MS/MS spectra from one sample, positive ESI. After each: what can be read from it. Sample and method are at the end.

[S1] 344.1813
116.070	1000 C5H10NO2+
201.123	938 C9H17N2O3+
227.103	803 C13H13N3O+•
187.107	506 C8H15N2O3+
102.055	253 C4H8NO2+
229.118	212 C10H17N2O4+
155.081	183 C7H11N2O2+
127.086	168 C6H11N2O+
181.096	148 C9H13N2O2+
244.129	138
228.108	89
202.125	89
110.071	78 C5H8N3+
129.101	77 C6H13N2O+
183.114	74
209.092	68
230.113	66 C9H16N3O4+
117.073	58
228.185	58
188.110	53
213.087	44 C9H13N2O4+
156.102	43 C8H14NO2+
152.069	40 C8H10NO2+
Call: Ion formula probably C15H26N3O6+. Estimated probability 0.87. Retention time: 2.1 min.

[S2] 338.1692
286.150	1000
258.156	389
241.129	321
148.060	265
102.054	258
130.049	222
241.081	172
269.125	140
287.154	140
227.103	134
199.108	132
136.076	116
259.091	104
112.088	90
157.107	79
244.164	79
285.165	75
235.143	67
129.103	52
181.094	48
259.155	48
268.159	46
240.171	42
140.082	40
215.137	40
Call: Fragments with one fitting formula: 130.049 C5H8NO3+, 102.054 C4H8NO2+. Retention time: 2.1 min.

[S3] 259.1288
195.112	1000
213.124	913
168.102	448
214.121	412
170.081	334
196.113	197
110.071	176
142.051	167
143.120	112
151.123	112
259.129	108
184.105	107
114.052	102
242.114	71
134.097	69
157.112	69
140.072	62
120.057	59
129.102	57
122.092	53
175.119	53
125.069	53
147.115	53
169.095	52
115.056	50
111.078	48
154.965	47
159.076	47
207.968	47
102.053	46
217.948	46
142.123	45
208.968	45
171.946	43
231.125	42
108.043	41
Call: Composition C11H19N2O5+; not identified further. A better scan would help confirm this. Retention time: 2.1 min.

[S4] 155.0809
155.081	1000 C7H11N2O2+ (precursor)
127.086	408 C6H11N2O+ (CO lost)
98.060	107 C5H8NO+ (C2H3NO lost)
153.063	76
99.090	64
99.063	56
128.093	48
130.066	41
129.099	35
110.056	33
151.124	31
Call: [M+H]+ of C7H10N2O2; a weak lead is Cyclo-prolylglycine, O=C1NCC(=O)N2CCCC12 or something close to it. A better scan would help confirm this. Estimated probability 0.63. Retention time: 2.1 min.
Structure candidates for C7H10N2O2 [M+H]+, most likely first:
Cyclo-prolylglycine, O=C1NCC(=O)N2CCCC12 0.63
1-prop-2-enylpiperazine-2,5-dione, C=CCN1CC(=O)NCC1=O 0.16
4-prop-2-enylpiperazine-2,6-dione, C=CCN1CC(=O)NC(=O)C1 0.04
other 0.17

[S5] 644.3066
244.165	1000 C11H22N3O3+
330.111	556
644.307	510 C27H46N7O9S+ (precursor)
580.308	484
315.201	149 C14H27N4O4+
245.168	141
226.155	130 C11H20N3O2+
581.312	121
331.115	112
147.113	106 C6H15N2O2+
266.113	90
129.102	46 C6H13N2O+
309.152	46 C13H25O8+
238.117	42 C11H16N3O3+
553.288	42
Call: Ion formula probably C27H46N7O9S+. Estimated probability 0.68. Retention time: 2.2 min.

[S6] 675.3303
675.329	1000 C27H47N8O12+ (precursor)
241.127	143
658.306	119
546.288	63
269.125	53 C12H13N8+
511.255	43 C18H37N7O10+•
528.273	42
243.134	36
529.266	35
157.108	34 C6H13N4O+
659.307	33
227.103	33 C11H11N6+
259.097	29 C16H11N4+
286.155	29 C16H20N3O2+
215.139	27
500.281	24
140.082	23 C6H10N3O+
382.208	22
547.295	20
226.120	20
483.252	19
270.122	16 C15H16N3O2+
371.235	16
657.320	15 C27H45N8O11+ (H2O lost)
112.085	15
341.223	14 C10H29N8O5+
660.316	14
242.135	12 C8H16N7O2+
197.126	11
241.078	11
199.105	11
340.185	11
258.157	11
354.215	10 C21H28N3O2+
115.086	10 C5H11N2O+
133.060	9 C4H9N2O3+
Call: Ion C27H47N8O12+, likely [M+H]+ of C27H46N8O12; structure open. Estimated probability 0.88. Retention time: 2.2 min.
Structure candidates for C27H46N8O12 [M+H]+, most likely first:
CC(C)CC(NC(=O)C(CCC(=O)O)NC(=O)C(N)CCCN=C(N)N)C(=O)NC(CCC(=O)O)C(=O)NC(CCC(=O)O)C(=O)O 0.16
CCC(C)C(NC(=O)C(CCC(=O)O)NC(=O)C(N)CCCNC(=N)N)C(=O)NC(CCC(=O)O)C(=O)NC(CCC(=O)O)C(=O)O (in silico) 0.05
other 0.79

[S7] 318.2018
173.129	1000 C8H17N2O2+
185.165	307 C10H21N2O+
215.140	143 C13H17N3+•
213.161	87
201.121	86
219.134	79 C9H19N2O4+ (C5H9NO lost)
120.063	75
186.166	71
129.103	59
143.116	56
110.069	46
128.104	46
Call: Ion C14H28N3O5+, likely [M+H]+ of C14H27N3O5; structure open. A better scan would help confirm this. Estimated probability 0.77. Retention time: 2.2 min.
Structure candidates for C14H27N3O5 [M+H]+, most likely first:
Ser-Leu-Val, CC(C)CC(NC(=O)C(N)CO)C(=O)NC(C(=O)O)C(C)C 0.27
Val-Leu-Ser, CC(C)CC(NC(=O)C(N)C(C)C)C(=O)NC(CO)C(=O)O 0.07
Ser-Ile-Val, CCC(C)C(NC(=O)C(N)CO)C(=O)NC(C(=O)O)C(C)C 0.03
other 0.63

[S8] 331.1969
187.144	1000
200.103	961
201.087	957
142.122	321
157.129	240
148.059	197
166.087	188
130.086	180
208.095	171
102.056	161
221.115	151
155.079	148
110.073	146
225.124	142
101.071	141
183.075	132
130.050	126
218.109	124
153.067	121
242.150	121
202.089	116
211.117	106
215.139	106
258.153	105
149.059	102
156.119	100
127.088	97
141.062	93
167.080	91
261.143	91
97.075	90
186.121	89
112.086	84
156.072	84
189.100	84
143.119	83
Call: Fragments with one fitting formula: 142.122 C8H16NO+, 130.050 C5H8NO3+, 112.086 C5H10N3+, 101.071 C4H9N2O+, 97.075 C5H9N2+. Retention time: 2.2 min.

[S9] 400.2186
244.128	1000 C10H18N3O4+
155.082	915
301.151	596
127.086	558 C6H11N2O+
187.107	404 C8H15N2O3+
141.104	357
226.121	310
173.129	275 C8H17N2O2+
169.096	268 C8H13N2O2+
198.118	211
129.102	202 C6H13N2O+
110.073	190
186.122	175
203.104	168 C11H13N3O+•
227.116	156
147.075	154 C5H11N2O3+
195.111	146
245.116	142
197.091	140 C9H13N2O3+
254.158	135 C10H24NO6+
148.063	121 C8H8N2O+•
158.091	119 C6H12N3O2+
212.141	118
290.148	116 C15H20N3O3+
205.067	116
169.131	114
142.123	110 C8H16NO+
171.074	109 C5H9N5O2+•
185.161	102
156.081	101
175.089	100
157.106	98
187.070	98 C7H11N2O4+
197.127	98 C10H17N2O2+
212.103	98
222.087	97 C10H12N3O3+
Call: Ion formula probably C17H30N5O6+. Estimated probability 0.65. Retention time: 2.2 min.
Structure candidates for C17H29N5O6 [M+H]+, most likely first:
CC(NC(=O)C1CCCN1C(=O)CNC(=O)C(N)C(C)C)C(=O)NCC(=O)O (in silico) 0.17
other 0.83

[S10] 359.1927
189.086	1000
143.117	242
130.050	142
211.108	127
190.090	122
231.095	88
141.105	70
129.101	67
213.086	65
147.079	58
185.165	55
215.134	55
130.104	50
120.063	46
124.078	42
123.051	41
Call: Fragments with one fitting formula: 143.117 C7H15N2O+, 130.050 C5H8NO3+. Retention time: 2.2 min.

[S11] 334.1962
136.062	1000 C7H8N2O+•
187.142	582 C9H19N2O2+
123.054	424 C6H7N2O+
142.123	132 C8H16NO+
188.148	93
97.027	85
257.991	84
101.072	82
232.080	65 C9H14NO6+
166.085	63 C9H12NO2+
215.139	63
124.056	55
197.126	44
147.111	41
Call: Ion C14H28N3O6+, likely [M+H]+ of C14H27N3O6; structure open. A better scan would help confirm this. Estimated probability 0.93. Retention time: 2.3 min.
Structure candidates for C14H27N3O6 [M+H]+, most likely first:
Leu-Thr-Thr, CC(C)CC(N)C(=O)NC(C(=O)NC(C(=O)O)C(C)O)C(C)O 0.09
Ile-Thr-Thr, CCC(C)C(N)C(=O)NC(C(=O)NC(C(=O)O)C(C)O)C(C)O 0.03
Thr-Ile-Thr, CCC(C)C(NC(=O)C(N)C(C)O)C(=O)NC(C(=O)O)C(C)O 0.03
other 0.85

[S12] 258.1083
130.049	1000 C5H8NO3+
110.070	291
195.077	248
241.081	208 C10H13N2O5+ (NH3 lost)
150.053	145
167.081	127 C8H11N2O2+ (C2H5NO3 lost)
129.063	126
129.097	114
223.074	111
139.050	108 C6H7N2O2+
136.087	106 C7H10N3+
155.080	105
170.065	105
179.112	103
186.129	99
231.129	94
145.061	93
153.956	88
116.066	84
158.006	84
131.048	80 C9H7O+
150.129	77
95.048	75
197.091	75 C9H13N2O3+ (CH3NO2 lost)
169.099	74
127.095	71
157.094	71
213.090	71
160.025	70
164.108	70
120.013	68
223.118	66
178.080	64
191.082	64
212.133	62
181.100	62
Call: Ion C10H16N3O5+, likely [M+H]+ of C10H15N3O5; structure open. Estimated probability 0.80. Retention time: 2.3 min.
Structure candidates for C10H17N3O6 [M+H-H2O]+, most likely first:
gamma-Glutamylglutamine, NC(=O)CCC(NC(=O)CCC(N)C(=O)O)C(=O)O 0.09
Gln-Glu, NC(=O)CCC(N)C(=O)NC(CCC(=O)O)C(=O)O 0.04
other 0.87

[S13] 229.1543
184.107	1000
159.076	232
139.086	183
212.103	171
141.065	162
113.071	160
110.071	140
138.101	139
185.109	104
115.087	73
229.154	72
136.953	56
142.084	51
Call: Composition C11H21N2O3+; not identified further. Possibly formed in the source. Some main peaks are unassigned, so the spectrum may be mixed. Retention time: 2.5 min.

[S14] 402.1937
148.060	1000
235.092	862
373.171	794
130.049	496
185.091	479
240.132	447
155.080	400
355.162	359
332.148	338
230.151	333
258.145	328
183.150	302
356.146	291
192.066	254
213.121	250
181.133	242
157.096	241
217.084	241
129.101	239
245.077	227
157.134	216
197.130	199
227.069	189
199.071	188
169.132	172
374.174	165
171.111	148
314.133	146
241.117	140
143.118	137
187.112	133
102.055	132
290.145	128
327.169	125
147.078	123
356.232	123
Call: Fragments with one fitting formula: 143.118 C7H15N2O+, 130.049 C5H8NO3+, 102.055 C4H8NO2+. Retention time: 2.5 min.

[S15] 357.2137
244.130	1000
147.076	487 C5H11N2O3+
130.050	245 C5H8NO3+
129.103	197 C6H13N2O+
245.128	163 C14H17N2O2+
227.104	145 C13H13N3O+•
183.146	83
120.082	81
189.085	71
357.215	56 C16H29N4O5+ (precursor)
148.078	49
Call: [M+H]+ of C16H28N4O5; a weak lead is Ile-Pro-Gln, CCC(C)C(N)C(=O)N1CCCC1C(=O)NC(CCC(N)=O)C(=O)O or something close to it. Estimated probability 0.52. Retention time: 2.5 min.
Structure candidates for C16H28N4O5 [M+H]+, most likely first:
Ile-Pro-Gln, CCC(C)C(N)C(=O)N1CCCC1C(=O)NC(CCC(N)=O)C(=O)O 0.38
Leu-Pro-Gln, CC(C)CC(N)C(=O)N1CCCC1C(=O)NC(CCC(N)=O)C(=O)O 0.20
other 0.42

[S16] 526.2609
227.113	1000 C9H15N4O3+
110.071	578 C5H8N3+
244.165	167 C11H22N3O3+
341.219	146
526.262	144 C22H36N7O8+ (precursor)
209.102	131 C9H13N4O2+
187.071	125 C7H11N2O4+
228.116	113
508.254	87
156.076	79 C6H10N3O2+
391.205	74 C17H31N2O8+
437.220	67
181.106	62 C7H17O5+
342.221	52
409.216	52 C18H29N6O5+
397.221	51
194.093	50
279.108	50 C12H15N4O4+
169.060	50 C7H9N2O3+
141.065	48 C6H9N2O2+
419.200	43
251.151	42
130.050	42 C5H8NO3+
Call: [M+H]+ of C22H35N7O8; a weak lead is CC(C)CC(NC(=O)CNC(=O)C(N)CCC(=O)O)C(=O)NC(Cc1cnc[nH]1)C(=O)NC(C)C(=O)O or something close to it. Estimated probability 0.52. Retention time: 2.6 min.
Structure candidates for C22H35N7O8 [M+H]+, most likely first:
CC(C)CC(NC(=O)CNC(=O)C(N)CCC(=O)O)C(=O)NC(Cc1cnc[nH]1)C(=O)NC(C)C(=O)O 0.24
CCC(C)C(NC(=O)CNC(=O)C(N)CCC(=O)O)C(=O)NC(Cc1cnc[nH]1)C(=O)NC(C)C(=O)O (in silico) 0.03
other 0.73

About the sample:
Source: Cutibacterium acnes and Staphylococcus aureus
Instrument: maXis
Strain: KPA171202 and JE2
Time: day 10
Extract: methanol-water (4:1)
Treatment: coculture
Material: culture supernatant
Medium: BHI broth, anaerobic
Data set: C.acnes and S.aureus BHI coculture
MassIVE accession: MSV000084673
